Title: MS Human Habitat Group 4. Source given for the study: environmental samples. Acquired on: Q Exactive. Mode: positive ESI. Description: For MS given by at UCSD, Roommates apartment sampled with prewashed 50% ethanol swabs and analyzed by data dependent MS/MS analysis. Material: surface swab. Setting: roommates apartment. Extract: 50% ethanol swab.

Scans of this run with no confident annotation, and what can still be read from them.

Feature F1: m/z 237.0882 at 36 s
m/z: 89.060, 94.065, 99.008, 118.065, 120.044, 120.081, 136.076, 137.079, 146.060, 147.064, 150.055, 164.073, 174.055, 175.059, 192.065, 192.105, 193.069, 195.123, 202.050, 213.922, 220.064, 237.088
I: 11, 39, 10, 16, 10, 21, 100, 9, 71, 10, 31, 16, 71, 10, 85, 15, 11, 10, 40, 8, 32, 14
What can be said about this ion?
Likely calcium adduct ion: CaC7H19NO5+. (p = 0.56)

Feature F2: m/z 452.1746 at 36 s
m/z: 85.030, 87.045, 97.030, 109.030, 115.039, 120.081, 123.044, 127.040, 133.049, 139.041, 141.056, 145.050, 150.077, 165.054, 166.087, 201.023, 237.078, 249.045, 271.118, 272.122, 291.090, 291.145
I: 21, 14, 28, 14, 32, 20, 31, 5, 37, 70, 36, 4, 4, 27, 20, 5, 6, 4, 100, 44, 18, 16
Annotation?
Tentative composition C18H30NO12+. This scan alone may not settle the call. (p = 0.80).
Assigned peaks: 115.039: C5H7O3+; 123.044: C7H7O2+; 127.040: C6H7O3+; 133.049: C5H9O4+; 145.050: C6H9O4+; 165.054: C9H9O3+; 166.087: C9H12NO2+; 271.118: C13H19O6+; 291.145: C13H23O7+

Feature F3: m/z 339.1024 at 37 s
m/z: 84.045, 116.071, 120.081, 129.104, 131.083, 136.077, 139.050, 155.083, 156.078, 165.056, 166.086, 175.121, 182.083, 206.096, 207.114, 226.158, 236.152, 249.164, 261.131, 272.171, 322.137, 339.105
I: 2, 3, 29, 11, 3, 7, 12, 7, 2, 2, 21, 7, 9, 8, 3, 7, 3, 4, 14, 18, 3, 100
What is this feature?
Fragments with one fitting formula: 139.050 C6H7N2O2+, 120.081 C8H10N+, 116.071 C5H10NO2+. Often a marker: 120.081 (phenylalanine immonium); isomers are possible. No formula scored well. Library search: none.

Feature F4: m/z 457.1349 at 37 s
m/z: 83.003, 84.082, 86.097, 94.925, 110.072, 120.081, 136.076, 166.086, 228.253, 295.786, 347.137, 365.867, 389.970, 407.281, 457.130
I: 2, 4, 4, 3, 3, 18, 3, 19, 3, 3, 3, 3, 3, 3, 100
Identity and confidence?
Fragments with one fitting formula: 136.076 C8H10NO+, 120.081 C8H10N+, 86.097 C5H12N+, 84.082 C5H10N+. Often a marker: 120.081 (phenylalanine immonium), 86.097 (leucine or isoleucine immonium), 84.082 (lysine or pipecolate immonium); isomers are possible. Formula candidates: C21H21N4O8+ 0.19. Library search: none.

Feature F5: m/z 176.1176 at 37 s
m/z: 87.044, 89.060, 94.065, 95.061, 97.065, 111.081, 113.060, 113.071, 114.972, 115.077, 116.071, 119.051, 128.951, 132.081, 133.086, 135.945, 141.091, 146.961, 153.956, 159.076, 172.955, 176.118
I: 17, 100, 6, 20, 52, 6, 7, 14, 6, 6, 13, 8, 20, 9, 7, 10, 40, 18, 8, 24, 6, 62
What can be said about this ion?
Tentative composition C10H14N3+. This spectrum alone may not be enough to confirm it. Some main peaks are unassigned, so the spectrum may be mixed.

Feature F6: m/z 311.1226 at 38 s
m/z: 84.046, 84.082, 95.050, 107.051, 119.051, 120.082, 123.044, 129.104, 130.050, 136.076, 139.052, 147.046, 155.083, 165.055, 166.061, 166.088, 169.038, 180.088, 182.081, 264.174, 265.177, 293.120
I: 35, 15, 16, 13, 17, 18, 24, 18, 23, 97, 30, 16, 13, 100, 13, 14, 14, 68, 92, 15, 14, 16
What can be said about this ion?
Precursor loses C5H7NO3 to 182.081. Fragments with one fitting formula: 130.050 C5H8NO3+. No formula scored well. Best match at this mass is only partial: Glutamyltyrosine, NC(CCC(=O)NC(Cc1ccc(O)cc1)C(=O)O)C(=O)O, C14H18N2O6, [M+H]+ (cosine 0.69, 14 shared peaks).

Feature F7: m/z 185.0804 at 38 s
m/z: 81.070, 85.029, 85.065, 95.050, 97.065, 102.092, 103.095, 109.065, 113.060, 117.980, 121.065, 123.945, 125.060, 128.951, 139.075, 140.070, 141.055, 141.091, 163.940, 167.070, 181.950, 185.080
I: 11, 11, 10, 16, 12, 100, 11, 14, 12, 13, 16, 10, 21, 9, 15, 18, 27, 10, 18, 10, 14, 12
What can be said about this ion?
C9H13O4+; most likely C9H12O4 as [M+H]+. No structure assigned.

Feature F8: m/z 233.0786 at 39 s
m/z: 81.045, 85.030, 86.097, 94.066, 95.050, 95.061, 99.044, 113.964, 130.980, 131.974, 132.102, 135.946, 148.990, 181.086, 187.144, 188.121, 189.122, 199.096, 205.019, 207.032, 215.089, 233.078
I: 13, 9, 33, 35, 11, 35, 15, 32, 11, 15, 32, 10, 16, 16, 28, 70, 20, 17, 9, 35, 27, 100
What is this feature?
Fragments with one fitting formula: 99.044 C5H7O2+, 95.061 C5H7N2+, 95.050 C6H7O+, 94.066 C6H8N+, 86.097 C5H12N+, 81.045 C4H5N2+. Often a marker: 86.097 (leucine or isoleucine immonium); isomers are possible. No formula scored well. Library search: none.

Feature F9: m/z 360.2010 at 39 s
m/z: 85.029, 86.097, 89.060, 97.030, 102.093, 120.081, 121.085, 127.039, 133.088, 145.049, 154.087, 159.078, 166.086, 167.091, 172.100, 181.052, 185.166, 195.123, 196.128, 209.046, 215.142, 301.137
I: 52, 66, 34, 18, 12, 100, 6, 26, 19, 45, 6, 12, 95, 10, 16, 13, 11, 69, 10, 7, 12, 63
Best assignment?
Formula candidates: C17H30NO7+ 0.62. Under C17H30NO7+: peaks explained: 195.123 C8H19O5+, 166.086 C9H12NO2+, 154.087 C8H12NO2+, 145.049 C6H9O4+, 127.039 C6H7O3+, 89.060 C4H9O2+, 85.029 C4H5O2+. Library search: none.

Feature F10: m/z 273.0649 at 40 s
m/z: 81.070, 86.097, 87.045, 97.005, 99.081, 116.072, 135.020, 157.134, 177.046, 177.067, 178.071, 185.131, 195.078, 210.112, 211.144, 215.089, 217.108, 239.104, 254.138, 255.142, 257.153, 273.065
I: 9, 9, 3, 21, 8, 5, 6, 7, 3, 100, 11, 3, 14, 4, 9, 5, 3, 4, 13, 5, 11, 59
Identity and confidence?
Fragments with one fitting formula: 99.081 C6H11O+, 86.097 C5H12N+, 81.070 C6H9+. Formula candidates: C8H19O6P2+ 0.48. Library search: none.

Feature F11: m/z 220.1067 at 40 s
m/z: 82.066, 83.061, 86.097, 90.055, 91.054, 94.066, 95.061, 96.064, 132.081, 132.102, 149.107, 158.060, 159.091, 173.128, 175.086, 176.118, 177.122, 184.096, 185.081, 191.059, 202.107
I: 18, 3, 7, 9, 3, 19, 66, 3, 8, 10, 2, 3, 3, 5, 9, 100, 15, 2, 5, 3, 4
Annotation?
C11H14N3O2+; most likely C11H13N3O2 as [M+H]+. No structure assigned. (p = 0.77).
Assigned peaks: 82.066: C5H8N+; 90.055: C3H8NO2+; 94.066: C6H8N+; 95.061: C5H7N2+; 132.081: C9H10N+; 175.086: C10H11N2O+; 176.118: C10H14N3+

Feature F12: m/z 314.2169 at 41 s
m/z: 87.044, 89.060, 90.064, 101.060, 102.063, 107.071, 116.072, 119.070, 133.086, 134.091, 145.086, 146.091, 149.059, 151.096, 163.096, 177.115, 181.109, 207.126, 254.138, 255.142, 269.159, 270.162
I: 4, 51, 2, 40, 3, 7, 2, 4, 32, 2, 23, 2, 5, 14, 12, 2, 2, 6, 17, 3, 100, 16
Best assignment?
C13H32NO7+; most likely C13H28O7 as [M+NH4]+. No structure assigned. (p = 0.84).
Assigned peaks: 87.044: C4H7O2+; 89.060: C4H9O2+; 101.060: C5H9O2+; 107.071: C4H11O3+; 119.070: C5H11O3+; 145.086: C7H13O3+; 149.059: C9H9O2+; 151.096: C6H15O4+; 163.096: C7H15O4+; 269.159: C11H25O7+

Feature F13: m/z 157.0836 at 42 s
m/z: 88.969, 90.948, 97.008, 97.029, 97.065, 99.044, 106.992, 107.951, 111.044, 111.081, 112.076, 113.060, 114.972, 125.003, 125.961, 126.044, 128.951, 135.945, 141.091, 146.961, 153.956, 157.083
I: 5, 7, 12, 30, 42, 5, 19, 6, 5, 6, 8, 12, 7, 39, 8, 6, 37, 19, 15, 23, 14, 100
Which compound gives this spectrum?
Tentative composition C6H14NaO3+. This spectrum alone may not be enough to confirm it. Some main peaks are unassigned, so the spectrum may be mixed.

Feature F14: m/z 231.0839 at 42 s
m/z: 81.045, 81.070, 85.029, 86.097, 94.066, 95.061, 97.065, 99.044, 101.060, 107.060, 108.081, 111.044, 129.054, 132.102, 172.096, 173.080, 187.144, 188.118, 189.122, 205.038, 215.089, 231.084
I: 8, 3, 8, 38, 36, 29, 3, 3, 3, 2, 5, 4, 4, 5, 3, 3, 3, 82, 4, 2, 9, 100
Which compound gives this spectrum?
Fragments with one fitting formula: 108.081 C7H10N+, 95.061 C5H7N2+, 94.066 C6H8N+, 81.045 C4H5N2+. No formula scored well. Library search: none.

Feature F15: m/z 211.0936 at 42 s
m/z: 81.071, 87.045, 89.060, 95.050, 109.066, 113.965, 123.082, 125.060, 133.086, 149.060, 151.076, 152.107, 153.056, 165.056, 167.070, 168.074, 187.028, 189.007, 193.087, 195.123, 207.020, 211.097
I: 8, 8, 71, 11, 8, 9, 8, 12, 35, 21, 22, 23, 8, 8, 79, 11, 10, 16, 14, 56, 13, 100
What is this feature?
Fragments with one fitting formula: 89.060 C4H9O2+. Often a marker: 89.060 (polyethylene glycol unit); isomers are possible. No formula scored well. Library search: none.
